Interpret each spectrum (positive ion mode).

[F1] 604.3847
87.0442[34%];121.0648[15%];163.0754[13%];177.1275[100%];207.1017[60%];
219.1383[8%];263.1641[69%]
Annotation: [M+NH4]+ of C34H50O8, probably Cc1cc(CCC(=O)OCCOCCOCCOC(=O)CCc2cc(C)c(O)c(C(C)(C)C)c2)cc(C(C)(C)C)c1O. Class: Benzene and substituted derivatives. (p = 0.85). RT = 662 s.
Possible structures for C34H50O8 [M+NH4]+ (probability): Cc1cc(CCC(=O)OCCOCCOCCOC(=O)CCc2cc(C)c(O)c(C(C)(C)C)c2)cc(C(C)(C)C)c1O, p=0.85; other, p=0.15
Annotated peaks: 263.1641 C16H23O3+ from *CCOC(=O)CCc1cc(C)c(O)c(C(C)(C)C)c1; 219.1383 C14H19O2+ from *C(=O)CCc1cc(C)c(O)c(C(C)(C)C)c1; 207.1017 C12H15O3+; 177.1275 C12H17O+ from *Cc1cc(C)c(O)c(C(C)(C)C)c1; 163.0754 C10H11O2+; 121.0648 C8H9O+; 87.0442 C4H7O2+

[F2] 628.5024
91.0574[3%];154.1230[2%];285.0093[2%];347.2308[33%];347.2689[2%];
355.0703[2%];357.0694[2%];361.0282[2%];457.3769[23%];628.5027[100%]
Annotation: Ion formula probably C32H70NO10+. A better scan would help confirm this. RT = 667 s

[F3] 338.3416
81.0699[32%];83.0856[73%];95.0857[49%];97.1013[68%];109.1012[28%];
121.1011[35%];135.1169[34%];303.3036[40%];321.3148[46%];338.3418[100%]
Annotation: Ion C22H44NO+, likely [M+H]+ of C22H43NO; structure open. (p = 0.97). RT = 668 s.
Annotated peaks: 338.3418 precursor; 321.3148 C22H41O+ (loss of NH3); 303.3036 C22H39+ (loss of H2O + NH3); 135.1169 C10H15+; 121.1011 C9H13+; 109.1012 C8H13+; 97.1013 C7H13+; 95.0857 C7H11+; 83.0856 C6H11+; 81.0699 C6H9+

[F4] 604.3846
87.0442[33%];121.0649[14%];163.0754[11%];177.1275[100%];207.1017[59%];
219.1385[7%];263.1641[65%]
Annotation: [M+NH4]+ of C34H50O8, probably Cc1cc(CCC(=O)OCCOCCOCCOC(=O)CCc2cc(C)c(O)c(C(C)(C)C)c2)cc(C(C)(C)C)c1O. Class: Benzene and substituted derivatives. (p = 0.85). RT = 668 s.
Possible structures for C34H50O8 [M+NH4]+ (probability): Cc1cc(CCC(=O)OCCOCCOCCOC(=O)CCc2cc(C)c(O)c(C(C)(C)C)c2)cc(C(C)(C)C)c1O, p=0.85; other, p=0.15
Annotated peaks: 263.1641 C16H23O3+ from *CCOC(=O)CCc1cc(C)c(O)c(C(C)(C)C)c1; 219.1385 C14H19O2+ from *C(=O)CCc1cc(C)c(O)c(C(C)(C)C)c1; 207.1017 C12H15O3+; 177.1275 C12H17O+ from *Cc1cc(C)c(O)c(C(C)(C)C)c1; 163.0754 C10H11O2+; 121.0649 C8H9O+; 87.0442 C4H7O2+

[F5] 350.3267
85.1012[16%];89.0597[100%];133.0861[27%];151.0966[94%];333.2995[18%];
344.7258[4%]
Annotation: [M+NH4]+ of C19H40O4; a weak lead is 2-[2-(2-tridecoxyethoxy)ethoxy]ethanol, CCCCCCCCCCCCCOCCOCCOCCO or something close to it. Class: Organooxygen compounds. (p = 0.58). RT = 669 s.
Possible structures for C19H40O4 [M+NH4]+ (probability): 2-[2-(2-tridecoxyethoxy)ethoxy]ethanol, CCCCCCCCCCCCCOCCOCCOCCO, p=0.58; other, p=0.42
Annotated peaks: 333.2995 C19H41O4+ (loss of NH3); 151.0966 C6H15O4+ (loss of C13H29N); 85.1012 C6H13+

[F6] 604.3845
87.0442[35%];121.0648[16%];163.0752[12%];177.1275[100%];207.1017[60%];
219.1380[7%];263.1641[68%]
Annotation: [M+NH4]+ of C34H50O8, probably Cc1cc(CCC(=O)OCCOCCOCCOC(=O)CCc2cc(C)c(O)c(C(C)(C)C)c2)cc(C(C)(C)C)c1O. (p = 0.85). RT = 674 s.
Possible structures for C34H50O8 [M+NH4]+ (probability): Cc1cc(CCC(=O)OCCOCCOCCOC(=O)CCc2cc(C)c(O)c(C(C)(C)C)c2)cc(C(C)(C)C)c1O, p=0.85; other, p=0.15
Annotated peaks: 263.1641 C16H23O3+ from *CCOC(=O)CCc1cc(C)c(O)c(C(C)(C)C)c1; 219.1380 C14H19O2+ from *C(=O)CCc1cc(C)c(O)c(C(C)(C)C)c1; 207.1017 C12H15O3+; 177.1275 C12H17O+ from *Cc1cc(C)c(O)c(C(C)(C)C)c1; 163.0752 C10H11O2+; 121.0648 C8H9O+; 87.0442 C4H7O2+

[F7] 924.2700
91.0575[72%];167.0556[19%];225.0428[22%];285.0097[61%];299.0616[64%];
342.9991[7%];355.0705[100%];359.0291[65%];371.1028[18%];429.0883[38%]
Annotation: Reads as siloxane background ion. (p = 0.95). RT = 675 s

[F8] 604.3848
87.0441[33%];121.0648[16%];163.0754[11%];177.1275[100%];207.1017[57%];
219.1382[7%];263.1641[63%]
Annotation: [M+NH4]+ of C34H50O8, probably Cc1cc(CCC(=O)OCCOCCOCCOC(=O)CCc2cc(C)c(O)c(C(C)(C)C)c2)cc(C(C)(C)C)c1O. Class: Benzene and substituted derivatives. (p = 0.85). RT = 679 s.
Possible structures for C34H50O8 [M+NH4]+ (probability): Cc1cc(CCC(=O)OCCOCCOCCOC(=O)CCc2cc(C)c(O)c(C(C)(C)C)c2)cc(C(C)(C)C)c1O, p=0.85; other, p=0.15
Annotated peaks: 263.1641 C16H23O3+ from *CCOC(=O)CCc1cc(C)c(O)c(C(C)(C)C)c1; 219.1382 C14H19O2+ from *C(=O)CCc1cc(C)c(O)c(C(C)(C)C)c1; 207.1017 C12H15O3+; 177.1275 C12H17O+ from *Cc1cc(C)c(O)c(C(C)(C)C)c1; 163.0754 C10H11O2+; 121.0648 C8H9O+; 87.0441 C4H7O2+

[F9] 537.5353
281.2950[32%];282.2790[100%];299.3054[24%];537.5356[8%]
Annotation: [M+H]+ of C34H68N2O2; a weak lead is N-[2-(hexadecanoylamino)ethyl]hexadecanamide, CCCCCCCCCCCCCCCC(=O)NCCNC(=O)CCCCCCCCCCCCCCC or something close to it. (p = 0.51). RT = 680 s.
Possible structures for C34H68N2O2 [M+H]+ (probability): N-[2-(hexadecanoylamino)ethyl]hexadecanamide, CCCCCCCCCCCCCCCC(=O)NCCNC(=O)CCCCCCCCCCCCCCC, p=0.42; 2-hexyl-N-[2-(2-hexyldecanoylamino)ethyl]decanamide, CCCCCCCCC(CCCCCC)C(=O)NCCNC(=O)C(CCCCCC)CCCCCCCC, p=0.04; other, p=0.54
Annotated peaks: 537.5356 precursor; 299.3054 C18H39N2O+; 282.2790 C18H36NO+; 281.2950 C18H37N2+

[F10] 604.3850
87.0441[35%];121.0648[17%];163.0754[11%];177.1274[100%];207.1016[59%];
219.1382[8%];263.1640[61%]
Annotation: [M+NH4]+ of C34H50O8, probably Cc1cc(CCC(=O)OCCOCCOCCOC(=O)CCc2cc(C)c(O)c(C(C)(C)C)c2)cc(C(C)(C)C)c1O. (p = 0.85). RT = 684 s.
Possible structures for C34H50O8 [M+NH4]+ (probability): Cc1cc(CCC(=O)OCCOCCOCCOC(=O)CCc2cc(C)c(O)c(C(C)(C)C)c2)cc(C(C)(C)C)c1O, p=0.85; other, p=0.15
Annotated peaks: 263.1640 C16H23O3+ from *CCOC(=O)CCc1cc(C)c(O)c(C(C)(C)C)c1; 219.1382 C14H19O2+ from *C(=O)CCc1cc(C)c(O)c(C(C)(C)C)c1; 207.1016 C12H15O3+; 177.1274 C12H17O+ from *Cc1cc(C)c(O)c(C(C)(C)C)c1; 163.0754 C10H11O2+; 121.0648 C8H9O+; 87.0441 C4H7O2+

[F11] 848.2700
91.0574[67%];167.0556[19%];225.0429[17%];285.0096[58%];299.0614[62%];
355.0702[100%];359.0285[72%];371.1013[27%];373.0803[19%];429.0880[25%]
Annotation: Reads as siloxane background ion. (p = 0.95). RT = 687 s

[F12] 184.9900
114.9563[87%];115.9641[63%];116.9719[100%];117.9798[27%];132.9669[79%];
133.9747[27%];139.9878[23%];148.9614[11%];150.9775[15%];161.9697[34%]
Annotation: Reads as inorganic or metal-containing ion. (p = 0.80). RT = 687 s

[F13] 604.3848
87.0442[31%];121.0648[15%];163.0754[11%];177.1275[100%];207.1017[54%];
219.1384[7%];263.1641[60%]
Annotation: [M+NH4]+ of C34H50O8, probably Cc1cc(CCC(=O)OCCOCCOCCOC(=O)CCc2cc(C)c(O)c(C(C)(C)C)c2)cc(C(C)(C)C)c1O. (p = 0.85). RT = 690 s.
Possible structures for C34H50O8 [M+NH4]+ (probability): Cc1cc(CCC(=O)OCCOCCOCCOC(=O)CCc2cc(C)c(O)c(C(C)(C)C)c2)cc(C(C)(C)C)c1O, p=0.85; other, p=0.15
Annotated peaks: 263.1641 C16H23O3+ from *CCOC(=O)CCc1cc(C)c(O)c(C(C)(C)C)c1; 219.1384 C14H19O2+ from *C(=O)CCc1cc(C)c(O)c(C(C)(C)C)c1; 207.1017 C12H15O3+; 177.1275 C12H17O+ from *Cc1cc(C)c(O)c(C(C)(C)C)c1; 163.0754 C10H11O2+; 121.0648 C8H9O+; 87.0442 C4H7O2+

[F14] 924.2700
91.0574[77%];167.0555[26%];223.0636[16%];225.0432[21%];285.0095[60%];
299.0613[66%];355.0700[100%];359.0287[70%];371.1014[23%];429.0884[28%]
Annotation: Reads as siloxane background ion. (p = 0.95). RT = 691 s

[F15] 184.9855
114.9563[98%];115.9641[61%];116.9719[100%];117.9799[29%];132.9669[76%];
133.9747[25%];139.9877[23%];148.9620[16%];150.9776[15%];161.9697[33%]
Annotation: Reads as inorganic or metal-containing ion. (p = 0.80). RT = 693 s

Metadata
Source given for the study: environmental samples
Acquired on: Q Exactive
Extract: solid-phase extraction (PPL)
Setting: coral reef, Moorea
Material: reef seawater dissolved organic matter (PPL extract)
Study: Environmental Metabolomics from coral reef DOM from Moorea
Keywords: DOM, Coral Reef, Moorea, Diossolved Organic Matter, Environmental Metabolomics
